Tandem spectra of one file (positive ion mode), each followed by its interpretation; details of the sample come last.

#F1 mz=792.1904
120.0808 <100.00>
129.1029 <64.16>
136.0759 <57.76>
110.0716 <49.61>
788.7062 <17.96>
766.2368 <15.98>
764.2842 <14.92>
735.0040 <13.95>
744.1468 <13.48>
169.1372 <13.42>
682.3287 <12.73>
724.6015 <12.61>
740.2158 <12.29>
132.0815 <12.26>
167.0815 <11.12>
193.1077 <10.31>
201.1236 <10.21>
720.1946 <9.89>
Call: By mass alone: 136.0759 C8H10NO+, 132.0815 C9H10N+, 129.1029 C6H13N2O+, 120.0808 C8H10N+, 110.0716 C5H8N3+. No confident formula. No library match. The spectrum may be mixed. tR 954 s. CE 15.

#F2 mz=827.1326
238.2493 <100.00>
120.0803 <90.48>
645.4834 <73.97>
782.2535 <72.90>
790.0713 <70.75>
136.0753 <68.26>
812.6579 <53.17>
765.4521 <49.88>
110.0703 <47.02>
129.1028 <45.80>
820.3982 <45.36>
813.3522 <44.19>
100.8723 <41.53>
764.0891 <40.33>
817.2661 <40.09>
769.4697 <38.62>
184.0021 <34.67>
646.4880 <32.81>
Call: By mass alone: 129.1028 C6H13N2O+, 120.0803 C8H10N+. No confident formula. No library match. The spectrum may be mixed. tR 952 s. CE 15.

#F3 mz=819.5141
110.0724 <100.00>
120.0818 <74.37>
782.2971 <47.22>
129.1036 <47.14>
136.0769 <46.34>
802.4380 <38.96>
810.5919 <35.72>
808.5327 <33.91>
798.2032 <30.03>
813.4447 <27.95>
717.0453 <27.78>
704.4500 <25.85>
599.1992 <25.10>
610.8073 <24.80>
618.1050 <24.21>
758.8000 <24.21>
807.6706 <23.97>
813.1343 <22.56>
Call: By mass alone: 120.0818 C8H10N+. No confident formula. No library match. The spectrum may be mixed. tR 953 s. CE 15.

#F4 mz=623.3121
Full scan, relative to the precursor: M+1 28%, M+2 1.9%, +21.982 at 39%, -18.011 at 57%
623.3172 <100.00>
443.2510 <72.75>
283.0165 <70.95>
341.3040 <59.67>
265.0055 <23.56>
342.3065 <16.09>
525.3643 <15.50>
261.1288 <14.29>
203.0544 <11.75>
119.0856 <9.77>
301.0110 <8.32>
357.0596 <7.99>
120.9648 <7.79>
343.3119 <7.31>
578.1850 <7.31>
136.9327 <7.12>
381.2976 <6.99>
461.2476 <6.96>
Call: Best ion formula, uncertain: C27H53NaO12P+. tR 946 s. CE 15.

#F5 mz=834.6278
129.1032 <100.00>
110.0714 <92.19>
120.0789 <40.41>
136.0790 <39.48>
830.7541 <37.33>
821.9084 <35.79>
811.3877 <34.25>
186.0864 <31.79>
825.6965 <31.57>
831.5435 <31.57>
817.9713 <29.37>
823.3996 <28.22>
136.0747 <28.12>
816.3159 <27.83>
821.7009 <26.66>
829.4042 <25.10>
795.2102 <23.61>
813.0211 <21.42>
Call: By mass alone: 129.1032 C6H13N2O+, 110.0714 C5H8N3+. No confident formula. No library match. The spectrum may be mixed. tR 961 s. CE 15.

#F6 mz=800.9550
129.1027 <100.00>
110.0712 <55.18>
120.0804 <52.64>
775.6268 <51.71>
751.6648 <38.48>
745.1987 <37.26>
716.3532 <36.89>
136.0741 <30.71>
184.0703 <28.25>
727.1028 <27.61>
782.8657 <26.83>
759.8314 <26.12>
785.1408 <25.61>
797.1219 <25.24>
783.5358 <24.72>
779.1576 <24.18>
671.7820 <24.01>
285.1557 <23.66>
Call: By mass alone: 129.1027 C6H13N2O+, 120.0804 C8H10N+, 110.0712 C5H8N3+. No confident formula. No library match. The spectrum may be mixed. tR 963 s. CE 15.

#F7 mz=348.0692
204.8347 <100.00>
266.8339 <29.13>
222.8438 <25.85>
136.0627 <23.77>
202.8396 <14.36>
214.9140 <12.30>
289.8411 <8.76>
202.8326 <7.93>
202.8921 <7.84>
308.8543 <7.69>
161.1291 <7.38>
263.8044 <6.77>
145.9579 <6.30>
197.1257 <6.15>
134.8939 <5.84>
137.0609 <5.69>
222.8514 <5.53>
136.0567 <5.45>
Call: Best ion formula, uncertain: C10H15N5O7P+. This spectrum alone may not be enough to confirm it. Much of the strong signal is not assigned to this ion. The spectrum may be mixed. tR 1029 s. CE 15.

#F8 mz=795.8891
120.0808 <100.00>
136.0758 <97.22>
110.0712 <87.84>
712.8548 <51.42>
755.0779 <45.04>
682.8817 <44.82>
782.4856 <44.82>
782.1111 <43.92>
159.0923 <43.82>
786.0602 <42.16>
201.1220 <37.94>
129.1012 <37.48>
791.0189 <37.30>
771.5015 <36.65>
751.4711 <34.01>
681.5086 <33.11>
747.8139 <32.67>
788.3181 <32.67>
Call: By mass alone: 159.0923 C10H11N2+, 120.0808 C8H10N+, 110.0712 C5H8N3+. No confident formula. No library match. The spectrum may be mixed. tR 962 s. CE 15.

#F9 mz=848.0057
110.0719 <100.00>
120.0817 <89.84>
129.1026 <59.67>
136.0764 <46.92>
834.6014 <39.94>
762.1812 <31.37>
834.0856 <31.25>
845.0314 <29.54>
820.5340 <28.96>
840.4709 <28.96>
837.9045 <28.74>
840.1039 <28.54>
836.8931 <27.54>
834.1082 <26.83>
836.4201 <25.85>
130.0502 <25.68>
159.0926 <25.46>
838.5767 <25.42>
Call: By mass alone: 159.0926 C10H11N2+, 136.0764 C8H10NO+, 130.0502 C5H8NO3+, 129.1026 C6H13N2O+, 120.0817 C8H10N+. No confident formula. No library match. The spectrum may be mixed. tR 962 s. CE 15.

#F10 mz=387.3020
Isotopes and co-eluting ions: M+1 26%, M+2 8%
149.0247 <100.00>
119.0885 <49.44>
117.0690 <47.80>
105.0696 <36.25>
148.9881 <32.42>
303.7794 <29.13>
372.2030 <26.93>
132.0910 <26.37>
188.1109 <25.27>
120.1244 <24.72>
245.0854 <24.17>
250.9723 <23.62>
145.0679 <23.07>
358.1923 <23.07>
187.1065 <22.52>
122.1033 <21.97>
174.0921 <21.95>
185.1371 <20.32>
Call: By mass alone: 105.0696 C8H9+. No confident formula. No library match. tR 847 s. CE 15.

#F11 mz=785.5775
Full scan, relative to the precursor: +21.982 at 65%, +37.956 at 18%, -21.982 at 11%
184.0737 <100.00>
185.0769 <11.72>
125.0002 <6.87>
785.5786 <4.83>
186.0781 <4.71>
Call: Best ion formula, uncertain: C43H82N2O8P+. This ion alone may not settle the call. Confidence 0.62. tR 899 s. CE 15.
Annotated peaks: 125.0002: C2H6O4P+ | 184.0737: C5H15NO4P+ | 785.5786: precursor

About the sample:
Mass spectrometer: Waters SYNAPT G2-S
